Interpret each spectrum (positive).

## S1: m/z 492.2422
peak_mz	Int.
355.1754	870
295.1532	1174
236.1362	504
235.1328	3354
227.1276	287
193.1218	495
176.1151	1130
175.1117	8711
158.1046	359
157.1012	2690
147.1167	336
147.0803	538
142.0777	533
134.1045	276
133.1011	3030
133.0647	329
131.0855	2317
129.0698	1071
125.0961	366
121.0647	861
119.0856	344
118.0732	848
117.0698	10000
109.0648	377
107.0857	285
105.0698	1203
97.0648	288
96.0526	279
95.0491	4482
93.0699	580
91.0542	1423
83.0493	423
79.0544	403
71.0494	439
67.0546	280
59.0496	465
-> C22H38NO11+; most likely C22H34O11 as [M+NH4]+. No structure assigned. RT = 185 s.
Annotated peaks: 59.0496: C3H7O+; 71.0494: C4H7O+; 79.0544: C6H7+; 83.0493: C5H7O+; 91.0542: C7H7+; 93.0699: C7H9+; 95.0491: C6H7O+; 105.0698: C8H9+; 117.0698: C9H9+; 121.0647: C8H9O+; 129.0698: C10H9+; 131.0855: C10H11+; 133.1011: C10H13+; 147.0803: C10H11O+; 157.1012: C12H13+; 175.1117: C12H15O+; 193.1218: C12H17O2+; 235.1328: C14H19O3+; 295.1532: C16H23O5+; 355.1754: C18H27O7+

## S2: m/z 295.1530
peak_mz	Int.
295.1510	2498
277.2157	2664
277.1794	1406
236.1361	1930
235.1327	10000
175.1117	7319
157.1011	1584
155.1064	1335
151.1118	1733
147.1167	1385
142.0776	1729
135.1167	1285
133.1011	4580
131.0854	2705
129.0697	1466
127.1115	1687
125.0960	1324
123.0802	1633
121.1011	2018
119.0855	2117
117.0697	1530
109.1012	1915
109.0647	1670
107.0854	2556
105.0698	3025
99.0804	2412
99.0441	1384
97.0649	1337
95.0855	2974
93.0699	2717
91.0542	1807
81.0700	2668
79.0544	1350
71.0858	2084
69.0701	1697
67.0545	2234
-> Ion formula probably C14H24NaO5+. Another ion of the same compound would help confirm this. RT = 185 s.
Annotated peaks: 67.0545: C5H7+; 69.0701: C5H9+; 71.0858: C5H11+; 79.0544: C6H7+; 81.0700: C6H9+; 91.0542: C7H7+; 93.0699: C7H9+; 95.0855: C7H11+; 97.0649: C6H9O+; 99.0441: C5H7O2+; 99.0804: C6H11O+; 105.0698: C8H9+; 107.0854: C8H11+; 109.0647: C7H9O+; 109.1012: C8H13+; 117.0697: C9H9+; 119.0855: C9H11+; 121.1011: C9H13+; 123.0802: C8H11O+; 125.0960: C8H13O+; 127.1115: C8H15O+; 129.0697: C10H9+; 131.0854: C10H11+; 133.1011: C10H13+; 135.1167: C10H15+; 142.0776: C11H10+•; 147.1167: C11H15+; 151.1118: C10H15O+; 155.1064: C9H15O2+; 157.1011: C12H13+; 175.1117: C12H15O+; 235.1327: C14H19O3+ (loss of H5NaO2); 295.1510: C14H24NaO5+ (precursor)

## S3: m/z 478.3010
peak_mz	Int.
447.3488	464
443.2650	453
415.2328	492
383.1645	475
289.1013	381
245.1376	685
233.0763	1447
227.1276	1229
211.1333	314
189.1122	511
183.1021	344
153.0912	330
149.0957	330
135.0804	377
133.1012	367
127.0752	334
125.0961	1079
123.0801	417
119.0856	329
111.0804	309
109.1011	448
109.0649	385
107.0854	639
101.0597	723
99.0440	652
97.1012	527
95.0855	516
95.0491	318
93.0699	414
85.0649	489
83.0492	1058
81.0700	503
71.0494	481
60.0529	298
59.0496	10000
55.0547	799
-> C23H44NO9+; most likely C23H40O9 as [M+NH4]+. No structure assigned. RT = 185 s.
Annotated peaks: 55.0547: C4H7+; 59.0496: C3H7O+; 71.0494: C4H7O+; 81.0700: C6H9+; 83.0492: C5H7O+; 85.0649: C5H9O+; 93.0699: C7H9+; 95.0855: C7H11+; 97.1012: C7H13+; 99.0440: C5H7O2+; 101.0597: C5H9O2+; 107.0854: C8H11+; 109.1011: C8H13+; 123.0801: C8H11O+; 125.0961: C8H13O+; 189.1122: C9H17O4+; 227.1276: C12H19O4+; 245.1376: C12H21O5+; 415.2328: C21H35O8+ (loss of C2H9NO); 443.2650: C23H39O8+ (loss of H2O + NH3)

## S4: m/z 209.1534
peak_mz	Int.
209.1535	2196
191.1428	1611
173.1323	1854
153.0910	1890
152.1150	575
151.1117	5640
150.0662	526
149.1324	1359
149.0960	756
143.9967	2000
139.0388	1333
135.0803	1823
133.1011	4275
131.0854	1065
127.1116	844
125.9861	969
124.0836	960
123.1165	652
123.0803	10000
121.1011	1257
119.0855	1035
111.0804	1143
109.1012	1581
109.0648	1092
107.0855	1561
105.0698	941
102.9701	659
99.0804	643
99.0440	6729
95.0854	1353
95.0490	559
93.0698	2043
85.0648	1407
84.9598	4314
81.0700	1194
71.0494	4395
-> C13H21O2+; most likely C13H20O2 as [M+H]+. No structure assigned. RT = 186 s.
Annotated peaks: 71.0494: C4H7O+; 81.0700: C6H9+; 85.0648: C5H9O+; 93.0698: C7H9+; 95.0490: C6H7O+; 95.0854: C7H11+; 99.0440: C5H7O2+; 99.0804: C6H11O+; 105.0698: C8H9+; 107.0855: C8H11+; 109.0648: C7H9O+; 109.1012: C8H13+; 111.0804: C7H11O+ (loss of C6H10O); 119.0855: C9H11+ (loss of C4H10O2); 121.1011: C9H13+ (loss of C4H8O2); 123.0803: C8H11O+ (loss of C5H10O); 123.1165: C9H15+ (loss of C4H6O2); 127.1116: C8H15O+ (loss of C5H6O); 131.0854: C10H11+ (loss of C3H10O2); 133.1011: C10H13+ (loss of C3H8O2); 135.0803: C9H11O+ (loss of C4H10O); 149.0960: C10H13O+ (loss of C3H8O); 149.1324: C11H17+ (loss of C2H4O2); 151.1117: C10H15O+ (loss of C3H6O); 153.0910: C9H13O2+ (loss of C4H8); 173.1323: C13H17+ (loss of 2 H2O); 191.1428: C13H19O+ (loss of H2O); 209.1535: C13H21O2+ (precursor)
Ranked candidates for C13H20O2 [M+H]+: 0.11 CC(=O)C=CC12OC1(C)CCCC2(C)C; 0.09 3,5,5-trimethyl-4-(3-oxobutyl)cyclohex-2-en-1-one, CC(=O)CCC1C(C)=CC(=O)CC1(C)C; 0.80 none of these

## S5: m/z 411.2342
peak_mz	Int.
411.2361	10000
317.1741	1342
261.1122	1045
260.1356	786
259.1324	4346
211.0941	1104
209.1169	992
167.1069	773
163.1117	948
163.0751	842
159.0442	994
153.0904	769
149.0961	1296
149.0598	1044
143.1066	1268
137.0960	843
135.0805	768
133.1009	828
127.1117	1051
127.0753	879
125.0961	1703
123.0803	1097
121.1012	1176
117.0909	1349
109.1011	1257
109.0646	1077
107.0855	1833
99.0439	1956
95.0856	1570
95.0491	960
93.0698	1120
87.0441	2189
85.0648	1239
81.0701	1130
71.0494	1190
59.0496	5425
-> Ion formula probably C20H36NaO7+. Another ion of the same compound would help confirm this. RT = 186 s.
Annotated peaks: 59.0496: C3H7O+; 71.0494: C4H7O+; 81.0701: C6H9+; 85.0648: C5H9O+; 87.0441: C4H7O2+; 93.0698: C7H9+; 95.0491: C6H7O+; 95.0856: C7H11+; 99.0439: C5H7O2+; 107.0855: C8H11+; 109.0646: C7H9O+; 109.1011: C8H13+; 117.0909: C6H13O2+; 121.1012: C9H13+; 123.0803: C8H11O+; 125.0961: C8H13O+; 127.0753: C7H11O2+; 127.1117: C8H15O+; 133.1009: C10H13+; 135.0805: C9H11O+; 137.0960: C9H13O+; 143.1066: C8H15O2+; 149.0598: C9H9O2+; 149.0961: C10H13O+; 153.0904: C9H13O2+; 159.0442: C10H7O2+; 163.0751: C10H11O2+; 163.1117: C11H15O+; 167.1069: C10H15O2+; 209.1169: C12H17O3+; 211.0941: C9H16NaO4+; 411.2361: C20H36NaO7+ (precursor)

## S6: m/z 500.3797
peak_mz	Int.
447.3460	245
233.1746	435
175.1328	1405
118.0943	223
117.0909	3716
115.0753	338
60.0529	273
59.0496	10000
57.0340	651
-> Likely PPG (8), CC(O)COC(C)COC(C)COC(C)COC(C)COC(C)COC(C)COC(C)CO (C24H50O9, [M+NH4]+). Likely class: Organooxygen compounds. RT = 187 s.
Annotated peaks: 57.0340: C3H5O+; 59.0496: C3H7O+; 117.0909: C6H13O2+; 175.1328: C9H19O3+; 233.1746: C12H25O4+
Ranked candidates for C24H50O9 [M+NH4]+: 0.72 PPG (8), CC(O)COC(C)COC(C)COC(C)COC(C)COC(C)COC(C)COC(C)CO; 0.06 CC(O)COC(C)COC(C)COC(C)COCC(C)OCC(C)OCC(C)OCC(C)O; 0.22 none of these

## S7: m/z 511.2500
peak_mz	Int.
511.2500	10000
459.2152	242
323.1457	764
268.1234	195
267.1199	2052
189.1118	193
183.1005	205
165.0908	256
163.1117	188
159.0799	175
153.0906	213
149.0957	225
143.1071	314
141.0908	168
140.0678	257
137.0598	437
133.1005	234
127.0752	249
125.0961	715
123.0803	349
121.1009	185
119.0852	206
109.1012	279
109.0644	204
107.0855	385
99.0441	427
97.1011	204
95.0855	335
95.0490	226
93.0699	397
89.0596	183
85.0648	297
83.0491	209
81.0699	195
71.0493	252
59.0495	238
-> Ion formula probably C24H40NaO10+. RT = 187 s.
Annotated peaks: 59.0495: C3H7O+; 71.0493: C4H7O+; 81.0699: C6H9+; 83.0491: C5H7O+; 85.0648: C5H9O+; 89.0596: C4H9O2+; 93.0699: C7H9+; 95.0490: C6H7O+; 95.0855: C7H11+; 97.1011: C7H13+; 99.0441: C5H7O2+; 107.0855: C8H11+; 109.0644: C7H9O+; 109.1012: C8H13+; 119.0852: C9H11+; 121.1009: C9H13+; 123.0803: C8H11O+; 125.0961: C8H13O+; 127.0752: C7H11O2+; 133.1005: C10H13+; 137.0598: C8H9O2+; 141.0908: C8H13O2+; 143.1071: C8H15O2+; 149.0957: C10H13O+; 153.0906: C9H13O2+; 159.0799: C11H11O+; 163.1117: C11H15O+; 165.0908: C10H13O2+; 189.1118: C9H17O4+; 267.1199: C12H20NaO5+; 323.1457: C15H24NaO6+; 511.2500: C24H40NaO10+ (precursor)

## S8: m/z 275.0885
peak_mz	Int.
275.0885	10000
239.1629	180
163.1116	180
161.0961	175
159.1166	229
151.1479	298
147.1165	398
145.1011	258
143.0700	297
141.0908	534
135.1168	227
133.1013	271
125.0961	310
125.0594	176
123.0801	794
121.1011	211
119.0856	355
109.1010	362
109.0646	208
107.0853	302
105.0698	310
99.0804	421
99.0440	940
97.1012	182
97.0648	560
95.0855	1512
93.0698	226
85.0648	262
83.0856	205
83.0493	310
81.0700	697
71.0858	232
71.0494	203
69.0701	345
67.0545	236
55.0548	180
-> C13H16NaO5+; most likely C13H16O5 as [M+Na]+. No structure assigned. RT = 187 s.
Annotated peaks: 55.0548: C4H7+; 67.0545: C5H7+; 69.0701: C5H9+; 71.0494: C4H7O+; 71.0858: C5H11+; 81.0700: C6H9+; 83.0493: C5H7O+; 83.0856: C6H11+; 85.0648: C5H9O+; 93.0698: C7H9+; 95.0855: C7H11+; 97.0648: C6H9O+; 97.1012: C7H13+; 99.0440: C5H7O2+; 99.0804: C6H11O+; 105.0698: C8H9+; 107.0853: C8H11+; 109.0646: C7H9O+; 109.1010: C8H13+; 119.0856: C9H11+; 121.1011: C9H13+; 123.0801: C8H11O+; 125.0594: C7H9O2+; 125.0961: C8H13O+; 133.1013: C10H13+; 135.1168: C10H15+; 141.0908: C8H13O2+; 143.0700: C7H11O3+; 145.1011: C11H13+; 147.1165: C11H15+; 161.0961: C11H13O+; 163.1116: C11H15O+; 275.0885: C13H16NaO5+ (precursor)

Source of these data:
Organism: Homo sapiens
Mass spectrometer: Q Exactive
Time: day 6
Material: oral cavity swab
Extract: ethanol-water (9:1)
Method: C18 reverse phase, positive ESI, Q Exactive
Tags: SEED, untargeted metabolomics, fecal
